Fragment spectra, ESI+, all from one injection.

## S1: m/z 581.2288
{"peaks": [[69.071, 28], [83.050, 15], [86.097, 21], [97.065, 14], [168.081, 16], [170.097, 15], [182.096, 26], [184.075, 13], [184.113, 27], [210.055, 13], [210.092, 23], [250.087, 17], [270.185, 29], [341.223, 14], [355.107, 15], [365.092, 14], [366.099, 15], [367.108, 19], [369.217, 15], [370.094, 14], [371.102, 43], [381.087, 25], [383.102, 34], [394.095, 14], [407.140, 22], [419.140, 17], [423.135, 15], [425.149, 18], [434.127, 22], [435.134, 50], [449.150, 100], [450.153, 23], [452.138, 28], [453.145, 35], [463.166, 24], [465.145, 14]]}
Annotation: Fragments with one fitting formula: 170.097 C12H12N+, 97.065 C6H9O+, 86.097 C5H12N+. Formula: undetermined. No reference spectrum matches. tR 40.9 min.

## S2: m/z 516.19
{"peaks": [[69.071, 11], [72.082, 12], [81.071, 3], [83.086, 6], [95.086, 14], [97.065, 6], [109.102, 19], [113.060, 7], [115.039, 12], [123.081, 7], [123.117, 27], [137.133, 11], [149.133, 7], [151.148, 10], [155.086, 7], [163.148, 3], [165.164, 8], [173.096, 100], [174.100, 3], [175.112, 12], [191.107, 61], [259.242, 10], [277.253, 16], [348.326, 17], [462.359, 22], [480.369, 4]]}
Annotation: Fragments with one fitting formula: 165.164 C12H21+, 151.148 C11H19+, 137.133 C10H17+, 123.117 C9H15+, 123.081 C8H11O+, 115.039 C5H7O3+, 109.102 C8H13+, 95.086 C7H11+. Formula: undetermined. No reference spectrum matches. tR 40.9 min.

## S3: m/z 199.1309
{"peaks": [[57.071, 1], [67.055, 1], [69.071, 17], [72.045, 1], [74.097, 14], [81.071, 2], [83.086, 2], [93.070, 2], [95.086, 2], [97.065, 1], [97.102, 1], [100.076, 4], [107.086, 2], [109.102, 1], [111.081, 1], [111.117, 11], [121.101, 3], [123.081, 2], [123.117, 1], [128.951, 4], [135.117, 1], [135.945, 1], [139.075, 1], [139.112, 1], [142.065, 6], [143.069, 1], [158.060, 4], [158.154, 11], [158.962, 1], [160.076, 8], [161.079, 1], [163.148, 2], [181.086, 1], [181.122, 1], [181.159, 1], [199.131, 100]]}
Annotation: Fragments with one fitting formula: 123.081 C8H11O+. Formula: undetermined. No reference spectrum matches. tR 40.9 min.

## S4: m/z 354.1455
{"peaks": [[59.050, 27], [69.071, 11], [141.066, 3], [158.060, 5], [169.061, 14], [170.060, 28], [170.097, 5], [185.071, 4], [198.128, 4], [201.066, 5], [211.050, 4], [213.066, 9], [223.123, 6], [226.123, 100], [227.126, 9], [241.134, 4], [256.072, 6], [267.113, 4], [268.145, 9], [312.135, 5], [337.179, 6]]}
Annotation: Likely metal adduct ion. Confidence 0.62. tR 40.9 min.

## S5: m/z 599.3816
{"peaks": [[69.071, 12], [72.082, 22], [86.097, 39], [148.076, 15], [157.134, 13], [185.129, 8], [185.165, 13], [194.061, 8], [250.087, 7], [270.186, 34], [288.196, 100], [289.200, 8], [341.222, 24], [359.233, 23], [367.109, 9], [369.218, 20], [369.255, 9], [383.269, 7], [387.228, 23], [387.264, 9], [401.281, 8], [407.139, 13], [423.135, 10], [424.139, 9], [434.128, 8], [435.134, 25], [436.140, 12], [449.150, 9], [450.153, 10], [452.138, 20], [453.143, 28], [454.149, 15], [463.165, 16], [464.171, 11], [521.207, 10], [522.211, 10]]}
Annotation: Fragments with one fitting formula: 157.134 C8H17N2O+. Formula: undetermined. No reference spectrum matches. tR 40.9 min.

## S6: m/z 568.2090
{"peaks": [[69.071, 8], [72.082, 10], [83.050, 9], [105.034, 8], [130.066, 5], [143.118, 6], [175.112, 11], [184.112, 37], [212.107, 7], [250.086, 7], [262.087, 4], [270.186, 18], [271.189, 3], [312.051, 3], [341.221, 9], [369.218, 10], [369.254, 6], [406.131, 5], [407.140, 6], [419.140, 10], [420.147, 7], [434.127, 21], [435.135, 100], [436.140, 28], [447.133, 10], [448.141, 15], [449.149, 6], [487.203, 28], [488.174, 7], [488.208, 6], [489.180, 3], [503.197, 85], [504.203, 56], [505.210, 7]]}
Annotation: Fragments with one fitting formula: 143.118 C7H15N2O+, 130.066 C9H8N+. Formula: undetermined. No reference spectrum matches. tR 40.9 min.

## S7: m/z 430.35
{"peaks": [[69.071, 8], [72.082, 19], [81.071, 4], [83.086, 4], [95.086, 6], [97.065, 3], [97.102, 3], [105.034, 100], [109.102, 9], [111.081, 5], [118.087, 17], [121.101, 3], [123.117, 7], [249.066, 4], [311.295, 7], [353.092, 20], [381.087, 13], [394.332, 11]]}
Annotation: Fragments with one fitting formula: 123.117 C9H15+, 118.087 C5H12NO2+, 111.081 C7H11O+, 109.102 C8H13+. Formula: undetermined. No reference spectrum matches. tR 40.9 min.

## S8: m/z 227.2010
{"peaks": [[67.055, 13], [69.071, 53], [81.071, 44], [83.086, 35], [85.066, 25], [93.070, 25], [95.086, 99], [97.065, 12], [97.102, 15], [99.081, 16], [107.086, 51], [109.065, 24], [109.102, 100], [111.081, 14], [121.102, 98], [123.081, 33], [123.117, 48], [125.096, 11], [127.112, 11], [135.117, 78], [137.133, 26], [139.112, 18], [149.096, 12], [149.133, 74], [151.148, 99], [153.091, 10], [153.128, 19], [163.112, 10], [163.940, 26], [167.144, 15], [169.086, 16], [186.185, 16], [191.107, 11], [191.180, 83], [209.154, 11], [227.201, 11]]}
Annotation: Fragments with one fitting formula: 153.128 C10H17O+, 151.148 C11H19+, 139.112 C9H15O+, 137.133 C10H17+, 123.117 C9H15+, 109.102 C8H13+, 99.081 C6H11O+, 95.086 C7H11+. Formula: undetermined. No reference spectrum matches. tR 40.9 min.

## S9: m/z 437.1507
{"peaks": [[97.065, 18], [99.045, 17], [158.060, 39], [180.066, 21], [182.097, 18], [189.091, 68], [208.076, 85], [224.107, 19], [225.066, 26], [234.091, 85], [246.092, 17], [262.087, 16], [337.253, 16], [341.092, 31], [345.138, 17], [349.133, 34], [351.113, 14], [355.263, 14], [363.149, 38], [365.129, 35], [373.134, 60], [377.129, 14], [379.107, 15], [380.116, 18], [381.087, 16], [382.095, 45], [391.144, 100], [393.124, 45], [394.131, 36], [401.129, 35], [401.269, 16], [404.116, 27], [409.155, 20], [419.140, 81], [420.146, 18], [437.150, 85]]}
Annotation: Likely metal adduct ion. Confidence 0.51. tR 41.0 min.

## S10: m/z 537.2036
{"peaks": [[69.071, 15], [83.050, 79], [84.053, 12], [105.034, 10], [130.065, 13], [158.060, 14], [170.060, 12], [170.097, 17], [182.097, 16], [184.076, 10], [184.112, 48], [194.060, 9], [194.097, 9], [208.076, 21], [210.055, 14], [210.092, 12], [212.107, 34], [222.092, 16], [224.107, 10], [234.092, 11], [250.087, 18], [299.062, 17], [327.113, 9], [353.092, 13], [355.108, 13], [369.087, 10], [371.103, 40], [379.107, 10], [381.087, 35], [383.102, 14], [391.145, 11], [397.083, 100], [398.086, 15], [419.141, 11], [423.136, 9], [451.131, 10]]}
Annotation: Fragments with one fitting formula: 170.097 C12H12N+, 158.060 C10H8NO+, 130.065 C9H8N+. Formula: undetermined. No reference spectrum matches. tR 41.0 min.

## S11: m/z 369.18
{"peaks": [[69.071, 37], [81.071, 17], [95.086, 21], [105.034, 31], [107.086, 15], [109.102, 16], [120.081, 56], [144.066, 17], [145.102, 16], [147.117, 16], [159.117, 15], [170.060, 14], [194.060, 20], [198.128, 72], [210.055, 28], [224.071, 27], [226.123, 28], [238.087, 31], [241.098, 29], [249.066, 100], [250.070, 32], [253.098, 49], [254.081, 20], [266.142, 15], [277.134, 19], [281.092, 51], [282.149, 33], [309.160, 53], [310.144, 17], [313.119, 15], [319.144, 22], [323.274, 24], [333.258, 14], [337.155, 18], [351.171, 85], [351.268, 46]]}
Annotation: Fragments with one fitting formula: 159.117 C12H15+, 147.117 C11H15+, 145.102 C11H13+, 144.066 C6H10NO3+, 120.081 C8H10N+, 109.102 C8H13+, 107.086 C8H11+, 95.086 C7H11+. Possible markers: 120.081 (phenylalanine immonium). Formula: undetermined. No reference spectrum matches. tR 41.0 min.

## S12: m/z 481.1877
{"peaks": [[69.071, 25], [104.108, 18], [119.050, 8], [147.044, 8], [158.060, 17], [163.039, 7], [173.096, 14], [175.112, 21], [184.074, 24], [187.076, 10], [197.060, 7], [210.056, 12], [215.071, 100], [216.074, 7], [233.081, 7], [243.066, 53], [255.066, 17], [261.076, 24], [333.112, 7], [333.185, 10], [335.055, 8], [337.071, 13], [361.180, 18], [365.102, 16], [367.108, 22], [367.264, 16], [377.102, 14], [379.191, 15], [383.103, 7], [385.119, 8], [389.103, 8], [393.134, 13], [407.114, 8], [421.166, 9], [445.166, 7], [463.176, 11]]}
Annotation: Fragments with one fitting formula: 104.108 C5H14NO+. Possible markers: 104.108 (choline). Formula: undetermined. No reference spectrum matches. tR 41.0 min.

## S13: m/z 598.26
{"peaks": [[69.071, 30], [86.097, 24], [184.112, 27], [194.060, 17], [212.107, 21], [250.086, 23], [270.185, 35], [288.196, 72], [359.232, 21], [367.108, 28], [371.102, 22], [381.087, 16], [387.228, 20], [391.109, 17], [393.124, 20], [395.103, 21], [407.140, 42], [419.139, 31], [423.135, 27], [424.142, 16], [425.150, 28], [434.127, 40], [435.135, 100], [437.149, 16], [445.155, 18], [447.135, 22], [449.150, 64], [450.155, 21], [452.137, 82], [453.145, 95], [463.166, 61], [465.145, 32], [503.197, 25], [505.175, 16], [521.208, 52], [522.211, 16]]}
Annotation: Formula: undetermined. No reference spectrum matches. tR 41.0 min.

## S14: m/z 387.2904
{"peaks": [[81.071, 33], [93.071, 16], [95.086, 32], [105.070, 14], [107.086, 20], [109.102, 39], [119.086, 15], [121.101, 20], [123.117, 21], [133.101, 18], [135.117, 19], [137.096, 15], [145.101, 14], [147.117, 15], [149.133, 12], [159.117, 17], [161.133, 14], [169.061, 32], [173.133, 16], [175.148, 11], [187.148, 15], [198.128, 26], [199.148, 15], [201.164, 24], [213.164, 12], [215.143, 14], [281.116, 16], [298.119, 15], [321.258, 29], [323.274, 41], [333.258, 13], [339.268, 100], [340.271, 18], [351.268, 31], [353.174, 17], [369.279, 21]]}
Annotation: Fragments with one fitting formula: 169.061 C7H9N2O3+, 135.117 C10H15+, 133.101 C10H13+, 123.117 C9H15+, 121.101 C9H13+, 109.102 C8H13+, 107.086 C8H11+, 95.086 C7H11+. Formula: undetermined. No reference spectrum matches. tR 41.0 min.

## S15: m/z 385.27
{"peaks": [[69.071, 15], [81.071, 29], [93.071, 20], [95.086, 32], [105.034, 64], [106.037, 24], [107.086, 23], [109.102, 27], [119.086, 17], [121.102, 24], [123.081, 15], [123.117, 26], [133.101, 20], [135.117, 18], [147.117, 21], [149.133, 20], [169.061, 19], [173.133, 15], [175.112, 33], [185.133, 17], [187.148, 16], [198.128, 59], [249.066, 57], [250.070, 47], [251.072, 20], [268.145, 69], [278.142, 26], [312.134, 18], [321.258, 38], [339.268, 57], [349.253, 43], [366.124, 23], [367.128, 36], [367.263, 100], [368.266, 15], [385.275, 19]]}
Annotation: Fragments with one fitting formula: 149.133 C11H17+, 147.117 C11H15+, 133.101 C10H13+, 123.117 C9H15+, 121.102 C9H13+, 109.102 C8H13+, 107.086 C8H11+, 95.086 C7H11+. Formula: undetermined. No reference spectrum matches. tR 41.0 min.

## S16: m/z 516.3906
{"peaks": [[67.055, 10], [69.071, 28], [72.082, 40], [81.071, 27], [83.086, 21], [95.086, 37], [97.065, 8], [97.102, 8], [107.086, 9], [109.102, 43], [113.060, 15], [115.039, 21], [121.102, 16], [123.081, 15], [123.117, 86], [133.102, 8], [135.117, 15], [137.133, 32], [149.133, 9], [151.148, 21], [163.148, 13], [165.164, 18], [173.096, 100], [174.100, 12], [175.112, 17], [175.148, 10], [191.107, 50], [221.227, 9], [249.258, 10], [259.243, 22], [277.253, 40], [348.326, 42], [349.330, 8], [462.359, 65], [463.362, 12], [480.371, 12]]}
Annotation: Fragments with one fitting formula: 165.164 C12H21+, 151.148 C11H19+, 137.133 C10H17+, 123.117 C9H15+, 121.102 C9H13+, 115.039 C5H7O3+, 109.102 C8H13+, 95.086 C7H11+. Formula: undetermined. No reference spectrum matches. tR 41.0 min.

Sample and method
Sample origin: Aspergillus terreus
Mass spectrometer: Q Exactive
Project: FAC-MS A terreus
MassIVE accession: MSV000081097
